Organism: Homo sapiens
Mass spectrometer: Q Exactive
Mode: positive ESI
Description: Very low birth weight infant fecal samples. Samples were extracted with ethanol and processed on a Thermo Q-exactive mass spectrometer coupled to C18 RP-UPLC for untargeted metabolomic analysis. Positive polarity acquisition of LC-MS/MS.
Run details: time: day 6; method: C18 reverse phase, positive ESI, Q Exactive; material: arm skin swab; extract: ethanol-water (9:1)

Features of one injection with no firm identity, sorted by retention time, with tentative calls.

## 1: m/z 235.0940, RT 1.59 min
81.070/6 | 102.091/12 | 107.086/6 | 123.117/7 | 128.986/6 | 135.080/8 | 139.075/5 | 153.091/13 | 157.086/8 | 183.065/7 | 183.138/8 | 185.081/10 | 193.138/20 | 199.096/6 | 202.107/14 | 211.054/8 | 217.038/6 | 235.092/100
Best ion formula, uncertain: C11H16NaO4+. This scan alone may not settle the call.

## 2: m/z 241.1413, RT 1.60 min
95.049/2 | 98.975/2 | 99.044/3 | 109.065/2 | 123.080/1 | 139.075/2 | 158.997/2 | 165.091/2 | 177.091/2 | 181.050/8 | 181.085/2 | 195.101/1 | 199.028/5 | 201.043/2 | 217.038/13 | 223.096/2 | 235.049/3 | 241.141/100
Best ion formula, uncertain: C11H22NaO4+. Another ion of the same compound would help confirm this.

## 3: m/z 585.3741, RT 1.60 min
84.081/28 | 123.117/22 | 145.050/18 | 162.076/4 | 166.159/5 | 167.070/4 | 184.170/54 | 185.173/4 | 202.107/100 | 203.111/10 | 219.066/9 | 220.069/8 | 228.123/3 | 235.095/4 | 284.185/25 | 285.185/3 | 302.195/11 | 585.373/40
Best ion formula, uncertain: C30H53N2O9+. This scan alone may not settle the call.
Annotated peaks: 84.081 C5H10N+; 123.117 C9H15+; 145.050 C6H9O4+; 166.159 C11H20N+; 184.170 C11H22NO+; 202.107 C9H16NO4+; 219.066 C12H11O4+; 284.185 C15H26NO4+; 302.195 C15H28NO5+; 585.373 precursor

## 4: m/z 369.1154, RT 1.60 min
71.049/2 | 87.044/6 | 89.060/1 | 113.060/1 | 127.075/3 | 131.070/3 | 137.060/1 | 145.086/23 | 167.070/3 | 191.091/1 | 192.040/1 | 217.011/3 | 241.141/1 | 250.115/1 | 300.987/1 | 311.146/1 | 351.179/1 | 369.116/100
C15H22NaO9+; most likely C15H22O9 as [M+Na]+. No structure assigned. This scan alone may not settle the call.
Annotated peaks: 71.049 C4H7O+; 87.044 C4H7O2+; 89.060 C4H9O2+; 113.060 C6H9O2+; 127.075 C7H11O2+; 131.070 C6H11O3+; 137.060 C8H9O2+; 145.086 C7H13O3+; 167.070 C9H11O3+; 191.091 C8H15O5+; 369.116 precursor

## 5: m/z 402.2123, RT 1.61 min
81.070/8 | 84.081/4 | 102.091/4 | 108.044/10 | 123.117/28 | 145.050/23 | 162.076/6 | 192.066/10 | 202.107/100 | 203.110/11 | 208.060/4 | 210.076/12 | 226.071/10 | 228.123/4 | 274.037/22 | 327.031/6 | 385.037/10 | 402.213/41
C19H32NO8+; most likely C19H31NO8 as [M+H]+. No structure assigned. This scan alone may not settle the call.
Annotated peaks: 81.070 C6H9+; 84.081 C5H10N+; 108.044 C6H6NO+; 123.117 C9H15+; 145.050 C6H9O4+; 162.076 C6H12NO4+; 192.066 C10H10NO3+; 202.107 C9H16NO4+; 208.060 C10H10NO4+; 210.076 C10H12NO4+; 226.071 C10H12NO5+; 402.213 precursor
Possible structures for C19H31NO8 [M+H]+ (probability): CC1(C)CC(OC(=O)CCC(=O)O)CC(C)(C)N1CCOC(=O)CCC(=O)O (in silico): 17%; something else: 83%

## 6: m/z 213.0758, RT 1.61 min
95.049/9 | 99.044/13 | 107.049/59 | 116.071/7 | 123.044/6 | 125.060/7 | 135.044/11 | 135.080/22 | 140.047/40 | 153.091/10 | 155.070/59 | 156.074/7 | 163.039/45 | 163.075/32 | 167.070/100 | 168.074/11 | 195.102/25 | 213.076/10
[M+H]+ of C10H12O5; best candidate, uncertain: Danielone, COc1cc(C(=O)CO)cc(OC)c1O.
Annotated peaks: 95.049 C6H7O+; 99.044 C5H7O2+; 107.049 C7H7O+; 123.044 C7H7O2+ (loss of C3H6O3); 125.060 C7H9O2+ (loss of C3H4O3); 135.044 C8H7O2+ (loss of C2H6O3); 135.080 C9H11O+ (loss of CH2O4); 140.047 C7H8O3+•; 155.070 C8H11O3+ (loss of C2H2O2); 163.039 C9H7O3+ (loss of CH6O2); 167.070 C9H11O3+ (loss of CH2O2); 213.076 precursor
Possible structures for C10H12O5 [M+H]+ (probability): Danielone, COc1cc(C(=O)CO)cc(OC)c1O: 67%; something else: 33%

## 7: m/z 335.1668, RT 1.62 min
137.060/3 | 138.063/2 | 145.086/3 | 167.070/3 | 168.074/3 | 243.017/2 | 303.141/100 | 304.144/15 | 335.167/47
Best ion formula, uncertain: C13H28NaO8+.
Annotated peaks: 303.141 C12H24NaO7+ (loss of CH4O); 335.167 precursor

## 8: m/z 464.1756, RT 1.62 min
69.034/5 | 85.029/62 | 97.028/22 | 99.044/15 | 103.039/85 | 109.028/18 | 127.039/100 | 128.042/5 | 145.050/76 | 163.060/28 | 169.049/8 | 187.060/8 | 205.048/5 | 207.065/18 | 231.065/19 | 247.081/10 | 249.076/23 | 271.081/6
[M+NH4]+ of C19H26O12; a weak lead is COc1cc(OC2OC(COC(=O)CC(C)(O)CC(=O)O)C(O)C(O)C2O)ccc1O or something close to it.
Annotated peaks: 69.034 C4H5O+; 85.029 C4H5O2+; 97.028 C5H5O2+; 99.044 C5H7O2+; 103.039 C4H7O3+; 109.028 C6H5O2+; 127.039 C6H7O3+; 145.050 C6H9O4+; 163.060 C6H11O5+; 169.049 C8H9O4+; 187.060 C8H11O5+; 207.065 C11H11O4+; 231.065 C13H11O4+; 247.081 C10H15O7+; 249.076 C13H13O5+; 271.081 C12H15O7+
Possible structures for C19H26O12 [M+NH4]+ (probability): COc1cc(OC2OC(COC(=O)CC(C)(O)CC(=O)O)C(O)C(O)C2O)ccc1O: 28%; something else: 72%

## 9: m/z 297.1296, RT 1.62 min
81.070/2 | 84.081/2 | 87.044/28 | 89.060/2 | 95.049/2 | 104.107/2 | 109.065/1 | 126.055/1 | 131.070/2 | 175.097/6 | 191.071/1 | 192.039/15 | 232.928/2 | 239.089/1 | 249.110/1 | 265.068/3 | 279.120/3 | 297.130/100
Best ion formula, uncertain: C13H22NaO6+. This scan alone may not settle the call.
Annotated peaks: 81.070 C6H9+; 87.044 C4H7O2+; 89.060 C4H9O2+; 95.049 C6H7O+; 131.070 C6H11O3+; 175.097 C8H15O4+; 279.120 C13H20NaO5+ (loss of H2O); 297.130 precursor

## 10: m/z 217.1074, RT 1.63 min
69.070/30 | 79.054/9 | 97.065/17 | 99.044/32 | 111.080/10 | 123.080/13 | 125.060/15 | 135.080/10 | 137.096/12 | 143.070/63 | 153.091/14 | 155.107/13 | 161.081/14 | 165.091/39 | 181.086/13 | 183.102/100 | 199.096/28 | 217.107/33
The ion is C10H17O5+.
Annotated peaks: 69.070 C5H9+; 79.054 C6H7+; 97.065 C6H9O+; 99.044 C5H7O2+; 111.080 C7H11O+; 123.080 C8H11O+ (loss of C2H6O4); 125.060 C7H9O2+ (loss of C3H8O3); 135.080 C9H11O+ (loss of CH6O4); 137.096 C9H13O+ (loss of CH4O4); 143.070 C7H11O3+ (loss of C3H6O2); 153.091 C9H13O2+ (loss of CH2O2 + H2O); 155.107 C9H15O2+ (loss of CH2O3); 161.081 C7H13O4+ (loss of C3H4O); 181.086 C10H13O3+ (loss of 2 H2O); 199.096 C10H15O4+ (loss of H2O); 217.107 precursor

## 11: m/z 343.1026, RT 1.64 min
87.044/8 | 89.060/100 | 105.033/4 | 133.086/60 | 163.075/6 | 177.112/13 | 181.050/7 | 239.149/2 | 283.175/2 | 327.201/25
[M+H-H2O]+ of C15H20O10; a weak lead is COc1cc(C(=O)OCC2OC(O)C(O)C(O)C2O)cc(OC)c1O or something close to it. This scan alone may not settle the call.
Annotated peaks: 87.044 C4H7O2+; 89.060 C4H9O2+; 105.033 C7H5O+; 133.086 C6H13O3+; 163.075 C10H11O2+; 181.050 C9H9O4+
Possible structures for C15H20O10 [M+H-H2O]+ (probability): COc1cc(C(=O)OCC2OC(O)C(O)C(O)C2O)cc(OC)c1O: 31%; Benzoic acid + 1O, 2MeO, O-Hex, COc1cc(C(=O)OC2OC(CO)C(O)C(O)C2O)cc(OC)c1O: 5%; something else: 64%

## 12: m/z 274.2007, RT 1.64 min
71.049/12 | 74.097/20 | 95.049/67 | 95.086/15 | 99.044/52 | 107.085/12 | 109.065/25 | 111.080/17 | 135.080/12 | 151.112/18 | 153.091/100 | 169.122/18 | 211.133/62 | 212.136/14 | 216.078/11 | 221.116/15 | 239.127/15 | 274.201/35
Best ion formula, uncertain: C14H28NO4+.
Annotated peaks: 71.049 C4H7O+; 95.049 C6H7O+; 95.086 C7H11+; 99.044 C5H7O2+; 107.085 C8H11+; 109.065 C7H9O+; 111.080 C7H11O+; 135.080 C9H11O+; 169.122 C10H17O2+; 211.133 C12H19O3+ (loss of C2H9NO); 274.201 precursor

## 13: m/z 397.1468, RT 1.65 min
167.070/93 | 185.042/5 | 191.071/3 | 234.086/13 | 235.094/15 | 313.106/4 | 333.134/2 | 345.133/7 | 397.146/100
[M+Na]+ of C17H26O9; a weak lead is Dihydrosyringin, COc1cc(CCCO)cc(OC)c1OC1OC(CO)C(O)C(O)C1O or something close to it.
Annotated peaks: 167.070 C9H11O3+; 185.042 C6H10NaO5+; 234.086 C11H15NaO4+•; 235.094 C11H16NaO4+; 397.146 precursor
Possible structures for C17H26O9 [M+Na]+ (probability): Dihydrosyringin, COc1cc(CCCO)cc(OC)c1OC1OC(CO)C(O)C(O)C1O: 41%; something else: 59%

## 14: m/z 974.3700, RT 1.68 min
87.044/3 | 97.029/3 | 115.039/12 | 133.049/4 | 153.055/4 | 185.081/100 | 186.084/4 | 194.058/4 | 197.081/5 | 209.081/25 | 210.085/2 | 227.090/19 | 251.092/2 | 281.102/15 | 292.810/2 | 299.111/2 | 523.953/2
Best ion formula, uncertain: C40H64NO26+.
Annotated peaks: 115.039 C5H7O3+; 153.055 C8H9O3+; 185.081 C9H13O4+; 197.081 C10H13O4+; 209.081 C11H13O4+; 227.090 C11H15O5+; 281.102 C14H17O6+

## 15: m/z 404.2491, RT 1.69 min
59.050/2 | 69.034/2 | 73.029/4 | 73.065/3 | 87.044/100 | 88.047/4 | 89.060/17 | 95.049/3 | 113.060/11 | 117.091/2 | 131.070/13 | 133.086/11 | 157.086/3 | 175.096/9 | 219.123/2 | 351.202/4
Best ion formula, uncertain: C16H38NO10+. Another ion of the same compound would help confirm this.
Annotated peaks: 87.044 C4H7O2+; 89.060 C4H9O2+; 113.060 C6H9O2+; 131.070 C6H11O3+; 133.086 C6H13O3+; 175.096 C8H15O4+
